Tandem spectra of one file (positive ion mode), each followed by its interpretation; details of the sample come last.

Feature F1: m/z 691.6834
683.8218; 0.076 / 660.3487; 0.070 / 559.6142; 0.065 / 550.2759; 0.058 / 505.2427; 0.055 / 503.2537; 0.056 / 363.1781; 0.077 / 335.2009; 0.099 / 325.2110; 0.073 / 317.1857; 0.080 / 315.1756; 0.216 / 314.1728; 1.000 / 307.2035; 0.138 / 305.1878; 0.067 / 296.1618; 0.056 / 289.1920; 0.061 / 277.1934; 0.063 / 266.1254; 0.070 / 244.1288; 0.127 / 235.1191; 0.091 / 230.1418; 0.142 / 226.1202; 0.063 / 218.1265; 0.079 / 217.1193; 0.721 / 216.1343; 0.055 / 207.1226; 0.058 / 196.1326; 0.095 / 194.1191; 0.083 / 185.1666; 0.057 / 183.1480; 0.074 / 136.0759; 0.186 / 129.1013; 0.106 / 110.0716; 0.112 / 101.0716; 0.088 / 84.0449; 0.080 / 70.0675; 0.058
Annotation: Low-mass fragments fit 136.0759 C8H10NO+, 110.0716 C5H8N3+, 101.0716 C4H9N2O+. Possible markers: 136.0759 (tyrosine immonium). Formula: undetermined. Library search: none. RT 3.8 min.

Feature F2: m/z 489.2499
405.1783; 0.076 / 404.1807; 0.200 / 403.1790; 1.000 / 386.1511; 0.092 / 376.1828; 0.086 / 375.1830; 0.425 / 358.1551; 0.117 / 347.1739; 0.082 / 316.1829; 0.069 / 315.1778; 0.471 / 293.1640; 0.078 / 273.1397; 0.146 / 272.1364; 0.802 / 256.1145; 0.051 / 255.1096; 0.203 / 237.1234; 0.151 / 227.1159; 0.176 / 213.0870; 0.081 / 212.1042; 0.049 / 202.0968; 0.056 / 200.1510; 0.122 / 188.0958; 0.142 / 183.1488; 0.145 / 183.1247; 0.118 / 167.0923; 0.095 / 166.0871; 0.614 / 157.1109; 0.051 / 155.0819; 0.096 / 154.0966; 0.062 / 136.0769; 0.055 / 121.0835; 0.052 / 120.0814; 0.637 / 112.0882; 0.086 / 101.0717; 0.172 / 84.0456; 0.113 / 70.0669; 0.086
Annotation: Low-mass fragments fit 166.0871 C9H12NO2+, 120.0814 C8H10N+, 101.0717 C4H9N2O+. Possible markers: 120.0814 (phenylalanine immonium). Formula: undetermined. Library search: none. RT 3.9 min.

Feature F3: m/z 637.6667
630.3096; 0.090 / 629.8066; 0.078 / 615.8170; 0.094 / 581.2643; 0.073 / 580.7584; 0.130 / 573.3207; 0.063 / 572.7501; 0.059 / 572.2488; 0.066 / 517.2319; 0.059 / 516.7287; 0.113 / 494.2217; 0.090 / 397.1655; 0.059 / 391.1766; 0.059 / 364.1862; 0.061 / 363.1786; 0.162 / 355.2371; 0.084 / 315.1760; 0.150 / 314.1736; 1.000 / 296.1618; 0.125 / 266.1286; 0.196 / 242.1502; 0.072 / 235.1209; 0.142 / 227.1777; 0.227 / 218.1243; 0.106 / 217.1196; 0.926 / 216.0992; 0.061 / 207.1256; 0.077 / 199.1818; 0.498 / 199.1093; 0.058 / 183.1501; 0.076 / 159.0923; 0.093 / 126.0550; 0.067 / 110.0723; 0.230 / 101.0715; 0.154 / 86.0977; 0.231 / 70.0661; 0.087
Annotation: Low-mass fragments fit 159.0923 C10H11N2+, 126.0550 C6H8NO2+, 101.0715 C4H9N2O+. Formula: undetermined. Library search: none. RT 3.9 min.

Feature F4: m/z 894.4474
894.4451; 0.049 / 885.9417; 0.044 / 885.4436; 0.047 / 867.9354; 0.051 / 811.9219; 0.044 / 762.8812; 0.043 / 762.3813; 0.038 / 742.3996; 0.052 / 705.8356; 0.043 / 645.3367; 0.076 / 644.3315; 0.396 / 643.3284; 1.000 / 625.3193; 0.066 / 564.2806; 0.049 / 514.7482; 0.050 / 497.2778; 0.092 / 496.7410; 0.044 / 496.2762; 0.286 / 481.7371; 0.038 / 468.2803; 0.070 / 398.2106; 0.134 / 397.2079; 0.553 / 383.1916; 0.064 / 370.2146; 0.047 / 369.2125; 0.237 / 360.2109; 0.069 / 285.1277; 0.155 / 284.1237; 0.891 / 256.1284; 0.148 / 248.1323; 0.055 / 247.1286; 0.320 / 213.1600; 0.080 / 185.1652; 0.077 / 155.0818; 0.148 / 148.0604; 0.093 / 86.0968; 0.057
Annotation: Low-mass fragments fit 155.0818 C7H11N2O2+, 86.0968 C5H12N+. Formula: undetermined. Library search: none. RT 4.0 min.

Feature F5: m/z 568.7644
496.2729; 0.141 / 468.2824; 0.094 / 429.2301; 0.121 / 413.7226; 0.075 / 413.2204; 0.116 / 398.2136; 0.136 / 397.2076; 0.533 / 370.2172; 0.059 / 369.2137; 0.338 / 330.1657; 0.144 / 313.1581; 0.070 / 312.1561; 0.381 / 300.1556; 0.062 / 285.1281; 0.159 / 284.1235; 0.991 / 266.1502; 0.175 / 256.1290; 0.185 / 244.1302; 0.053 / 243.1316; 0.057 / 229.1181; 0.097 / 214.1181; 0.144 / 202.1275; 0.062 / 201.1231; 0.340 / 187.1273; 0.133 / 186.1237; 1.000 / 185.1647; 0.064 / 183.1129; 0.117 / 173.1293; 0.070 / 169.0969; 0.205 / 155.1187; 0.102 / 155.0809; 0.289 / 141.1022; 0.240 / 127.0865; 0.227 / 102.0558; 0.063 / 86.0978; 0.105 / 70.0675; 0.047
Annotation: Low-mass fragments fit 155.1187 C8H15N2O+, 102.0558 C4H8NO2+. Formula: undetermined. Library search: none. RT 4.0 min.

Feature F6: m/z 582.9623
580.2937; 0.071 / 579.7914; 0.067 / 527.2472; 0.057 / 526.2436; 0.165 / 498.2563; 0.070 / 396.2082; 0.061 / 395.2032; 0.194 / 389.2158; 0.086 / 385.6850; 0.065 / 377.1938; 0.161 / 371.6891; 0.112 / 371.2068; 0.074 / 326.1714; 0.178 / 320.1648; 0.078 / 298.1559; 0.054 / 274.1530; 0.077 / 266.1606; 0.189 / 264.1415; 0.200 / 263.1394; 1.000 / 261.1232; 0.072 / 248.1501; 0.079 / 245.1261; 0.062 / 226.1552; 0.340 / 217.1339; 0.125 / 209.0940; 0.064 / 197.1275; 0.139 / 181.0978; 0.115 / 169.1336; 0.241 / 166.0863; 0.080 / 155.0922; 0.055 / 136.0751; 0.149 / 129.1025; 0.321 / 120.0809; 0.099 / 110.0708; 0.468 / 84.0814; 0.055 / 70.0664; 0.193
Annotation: Low-mass fragments fit 129.1025 C6H13N2O+, 120.0809 C8H10N+, 110.0708 C5H8N3+. Possible markers: 110.0708 (histidine immonium). Formula: undetermined. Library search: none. RT 4.1 min.

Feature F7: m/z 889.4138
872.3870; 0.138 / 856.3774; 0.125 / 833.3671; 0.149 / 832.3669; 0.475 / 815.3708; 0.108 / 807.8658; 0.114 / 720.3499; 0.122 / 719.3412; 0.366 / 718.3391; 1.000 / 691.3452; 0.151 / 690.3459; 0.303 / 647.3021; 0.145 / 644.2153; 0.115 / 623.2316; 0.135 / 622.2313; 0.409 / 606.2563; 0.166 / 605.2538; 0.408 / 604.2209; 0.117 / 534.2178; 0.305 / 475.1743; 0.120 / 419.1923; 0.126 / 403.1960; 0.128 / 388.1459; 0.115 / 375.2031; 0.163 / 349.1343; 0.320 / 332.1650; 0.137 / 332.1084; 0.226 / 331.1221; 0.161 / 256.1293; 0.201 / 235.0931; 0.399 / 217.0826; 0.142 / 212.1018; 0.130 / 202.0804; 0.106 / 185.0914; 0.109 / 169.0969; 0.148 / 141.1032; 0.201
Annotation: Mass differences fit NH3 to 872.3870. Low-mass fragments fit 141.1032 C7H13N2O+. Formula: undetermined. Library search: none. RT 4.1 min.

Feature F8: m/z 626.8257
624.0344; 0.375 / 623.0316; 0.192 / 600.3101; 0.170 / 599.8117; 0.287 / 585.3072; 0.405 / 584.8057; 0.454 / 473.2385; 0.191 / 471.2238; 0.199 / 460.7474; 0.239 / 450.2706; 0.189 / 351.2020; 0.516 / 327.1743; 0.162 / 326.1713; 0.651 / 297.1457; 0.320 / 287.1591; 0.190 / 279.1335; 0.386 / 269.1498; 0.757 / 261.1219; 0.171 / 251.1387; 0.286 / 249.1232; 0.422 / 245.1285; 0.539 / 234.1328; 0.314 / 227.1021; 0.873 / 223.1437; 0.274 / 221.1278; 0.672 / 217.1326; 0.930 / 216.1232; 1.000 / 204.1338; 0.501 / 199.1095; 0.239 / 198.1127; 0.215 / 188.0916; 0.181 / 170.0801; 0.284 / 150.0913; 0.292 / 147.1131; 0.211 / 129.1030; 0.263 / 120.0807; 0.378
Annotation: Low-mass fragments fit 147.1131 C6H15N2O2+, 129.1030 C6H13N2O+, 120.0807 C8H10N+. Possible markers: 120.0807 (phenylalanine immonium). Formula: undetermined. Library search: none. RT 4.1 min.

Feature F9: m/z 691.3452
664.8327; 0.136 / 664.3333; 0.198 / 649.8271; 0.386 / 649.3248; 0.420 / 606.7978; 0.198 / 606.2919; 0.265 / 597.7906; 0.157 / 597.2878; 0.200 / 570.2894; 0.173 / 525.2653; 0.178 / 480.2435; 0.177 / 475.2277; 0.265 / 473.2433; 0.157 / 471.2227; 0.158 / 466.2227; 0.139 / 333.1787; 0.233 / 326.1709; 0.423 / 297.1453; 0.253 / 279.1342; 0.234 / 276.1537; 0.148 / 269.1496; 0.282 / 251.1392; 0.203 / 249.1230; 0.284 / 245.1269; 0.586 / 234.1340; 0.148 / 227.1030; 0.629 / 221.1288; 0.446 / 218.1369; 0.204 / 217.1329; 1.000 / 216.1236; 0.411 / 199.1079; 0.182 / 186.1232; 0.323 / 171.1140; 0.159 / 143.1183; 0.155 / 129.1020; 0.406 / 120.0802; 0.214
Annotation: Mass differences fit HCN to 664.3333. Low-mass fragments fit 143.1183 C7H15N2O+, 120.0802 C8H10N+. Possible markers: 120.0802 (phenylalanine immonium). Formula: undetermined. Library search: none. RT 4.1 min.

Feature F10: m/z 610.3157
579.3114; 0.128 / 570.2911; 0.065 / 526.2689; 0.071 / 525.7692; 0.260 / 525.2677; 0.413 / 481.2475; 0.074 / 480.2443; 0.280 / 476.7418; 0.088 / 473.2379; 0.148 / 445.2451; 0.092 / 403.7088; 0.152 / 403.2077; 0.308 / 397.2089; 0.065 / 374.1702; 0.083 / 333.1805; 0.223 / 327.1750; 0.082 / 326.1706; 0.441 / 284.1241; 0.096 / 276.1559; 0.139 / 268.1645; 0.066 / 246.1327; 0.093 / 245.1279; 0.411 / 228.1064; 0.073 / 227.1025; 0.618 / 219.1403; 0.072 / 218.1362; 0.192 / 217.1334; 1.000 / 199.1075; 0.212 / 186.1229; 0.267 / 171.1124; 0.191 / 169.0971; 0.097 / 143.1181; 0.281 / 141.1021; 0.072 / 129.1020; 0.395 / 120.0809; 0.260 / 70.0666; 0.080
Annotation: Low-mass fragments fit 143.1181 C7H15N2O+, 120.0809 C8H10N+. Possible markers: 120.0809 (phenylalanine immonium). Formula: undetermined. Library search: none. RT 4.2 min.

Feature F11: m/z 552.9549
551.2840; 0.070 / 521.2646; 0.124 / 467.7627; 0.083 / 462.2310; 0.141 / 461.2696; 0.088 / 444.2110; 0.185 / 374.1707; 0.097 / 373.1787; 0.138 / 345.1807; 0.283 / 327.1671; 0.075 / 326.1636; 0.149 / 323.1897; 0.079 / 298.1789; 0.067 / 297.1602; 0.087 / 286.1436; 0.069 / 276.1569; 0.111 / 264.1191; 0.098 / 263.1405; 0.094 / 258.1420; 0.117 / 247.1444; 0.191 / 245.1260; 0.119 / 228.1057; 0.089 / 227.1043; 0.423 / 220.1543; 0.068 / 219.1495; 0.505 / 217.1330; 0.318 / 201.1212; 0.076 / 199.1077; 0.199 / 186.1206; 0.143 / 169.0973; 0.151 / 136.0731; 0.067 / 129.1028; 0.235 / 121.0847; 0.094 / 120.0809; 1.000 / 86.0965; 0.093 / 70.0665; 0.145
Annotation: Low-mass fragments fit 129.1028 C6H13N2O+, 120.0809 C8H10N+, 86.0965 C5H12N+. Possible markers: 120.0809 (phenylalanine immonium). Formula: undetermined. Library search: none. RT 4.2 min.

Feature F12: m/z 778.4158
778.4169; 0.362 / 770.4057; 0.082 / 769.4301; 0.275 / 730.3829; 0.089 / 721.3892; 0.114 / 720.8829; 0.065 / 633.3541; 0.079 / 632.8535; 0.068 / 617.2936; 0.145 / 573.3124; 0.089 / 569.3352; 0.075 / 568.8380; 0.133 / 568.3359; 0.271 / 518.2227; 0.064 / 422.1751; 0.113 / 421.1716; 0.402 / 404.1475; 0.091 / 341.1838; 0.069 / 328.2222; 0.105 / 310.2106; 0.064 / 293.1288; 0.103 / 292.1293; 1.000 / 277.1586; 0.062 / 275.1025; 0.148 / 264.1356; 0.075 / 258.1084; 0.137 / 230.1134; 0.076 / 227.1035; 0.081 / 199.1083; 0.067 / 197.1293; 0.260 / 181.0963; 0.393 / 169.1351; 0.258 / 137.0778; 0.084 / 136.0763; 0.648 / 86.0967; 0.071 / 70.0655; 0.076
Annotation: Low-mass fragments fit 136.0763 C8H10NO+, 86.0967 C5H12N+, 70.0655 C4H8N+. Possible markers: 136.0763 (tyrosine immonium). Formula: undetermined. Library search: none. RT 4.3 min.

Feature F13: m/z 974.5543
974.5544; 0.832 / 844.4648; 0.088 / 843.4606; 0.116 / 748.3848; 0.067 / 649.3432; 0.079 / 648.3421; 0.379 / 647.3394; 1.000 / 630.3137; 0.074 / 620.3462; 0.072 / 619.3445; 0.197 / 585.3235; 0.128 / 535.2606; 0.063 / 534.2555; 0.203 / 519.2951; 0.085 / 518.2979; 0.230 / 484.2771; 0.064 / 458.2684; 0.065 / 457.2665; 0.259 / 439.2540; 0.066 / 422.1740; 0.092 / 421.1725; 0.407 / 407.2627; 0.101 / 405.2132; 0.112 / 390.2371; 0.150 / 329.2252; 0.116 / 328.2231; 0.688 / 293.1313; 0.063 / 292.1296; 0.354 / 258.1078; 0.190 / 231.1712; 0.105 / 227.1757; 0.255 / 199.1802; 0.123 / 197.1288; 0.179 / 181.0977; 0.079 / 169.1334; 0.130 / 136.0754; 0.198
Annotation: Fragments: 328.2231 C16H30N3O4+, 258.1078 C10H16N3O5+, 227.1757 C12H23N2O2+, 136.0754 C8H10NO+. Ion C47H76N9O13+, likely [M+H]+ of C47H75N9O13; structure open. Estimated probability 0.80. RT 4.3 min.

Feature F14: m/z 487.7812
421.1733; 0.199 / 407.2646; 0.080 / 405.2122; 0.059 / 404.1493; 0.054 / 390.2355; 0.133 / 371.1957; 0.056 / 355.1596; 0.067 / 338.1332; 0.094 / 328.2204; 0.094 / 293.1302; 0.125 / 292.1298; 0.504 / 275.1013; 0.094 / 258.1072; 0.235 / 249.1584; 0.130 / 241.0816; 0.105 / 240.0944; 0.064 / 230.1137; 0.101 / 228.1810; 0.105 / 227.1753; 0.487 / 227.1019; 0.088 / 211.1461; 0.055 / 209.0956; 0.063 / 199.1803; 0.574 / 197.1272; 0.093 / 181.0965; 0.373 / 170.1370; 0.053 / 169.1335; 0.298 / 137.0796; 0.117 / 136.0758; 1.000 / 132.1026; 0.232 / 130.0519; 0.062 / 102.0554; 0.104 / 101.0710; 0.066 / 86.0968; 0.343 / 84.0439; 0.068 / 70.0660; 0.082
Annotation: Low-mass fragments fit 136.0758 C8H10NO+, 132.1026 C6H14NO2+, 86.0968 C5H12N+. Possible markers: 136.0758 (tyrosine immonium), 86.0968 (leucine or isoleucine immonium). Formula: undetermined. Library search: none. RT 4.3 min.

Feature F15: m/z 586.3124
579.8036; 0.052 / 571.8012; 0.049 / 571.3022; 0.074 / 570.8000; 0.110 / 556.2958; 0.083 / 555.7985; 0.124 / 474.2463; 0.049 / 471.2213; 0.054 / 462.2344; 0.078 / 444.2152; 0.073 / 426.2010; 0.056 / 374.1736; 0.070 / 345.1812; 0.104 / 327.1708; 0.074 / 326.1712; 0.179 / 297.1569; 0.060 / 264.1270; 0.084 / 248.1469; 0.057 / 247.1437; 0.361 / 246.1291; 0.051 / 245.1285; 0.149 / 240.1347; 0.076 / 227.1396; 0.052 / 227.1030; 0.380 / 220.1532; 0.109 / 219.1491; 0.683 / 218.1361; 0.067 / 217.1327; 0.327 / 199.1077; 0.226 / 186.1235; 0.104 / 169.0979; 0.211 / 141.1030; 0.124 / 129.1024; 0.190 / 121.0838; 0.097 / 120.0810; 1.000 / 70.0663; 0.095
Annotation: Low-mass fragments fit 141.1030 C7H13N2O+, 129.1024 C6H13N2O+, 120.0810 C8H10N+. Possible markers: 120.0810 (phenylalanine immonium). Formula: undetermined. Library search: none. RT 4.3 min.

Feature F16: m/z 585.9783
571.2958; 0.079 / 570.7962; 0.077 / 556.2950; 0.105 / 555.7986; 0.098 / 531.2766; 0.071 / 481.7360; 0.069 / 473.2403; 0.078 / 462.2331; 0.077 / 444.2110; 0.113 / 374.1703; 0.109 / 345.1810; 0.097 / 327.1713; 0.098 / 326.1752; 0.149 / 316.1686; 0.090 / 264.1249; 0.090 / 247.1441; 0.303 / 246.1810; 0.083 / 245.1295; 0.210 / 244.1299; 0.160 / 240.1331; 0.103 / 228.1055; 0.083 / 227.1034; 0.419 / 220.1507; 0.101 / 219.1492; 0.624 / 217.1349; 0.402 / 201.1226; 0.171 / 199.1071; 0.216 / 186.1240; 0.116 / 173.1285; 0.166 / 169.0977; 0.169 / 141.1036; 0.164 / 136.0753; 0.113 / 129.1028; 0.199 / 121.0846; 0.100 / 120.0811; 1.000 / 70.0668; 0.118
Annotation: Low-mass fragments fit 169.0977 C8H13N2O2+, 129.1028 C6H13N2O+, 120.0811 C8H10N+. Possible markers: 120.0811 (phenylalanine immonium). Formula: undetermined. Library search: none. RT 4.3 min.

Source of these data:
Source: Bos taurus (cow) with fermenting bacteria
Instrument: maXis
Preparation in this study: Ethanol-water extraction (FoodOmics protocol); C18 reverse-phase UHPLC, Bruker maXis Impact HD, ESI positive, MS and MS/MS; sulfadimethoxine internal standard.
This injection: method: C18 reverse phase, positive ESI, maXis Impact; brand: homemade (Horizon milk+Kroger yogurt); material: milk with yogurt culture; extract: ethanol-water (19:1)
Study: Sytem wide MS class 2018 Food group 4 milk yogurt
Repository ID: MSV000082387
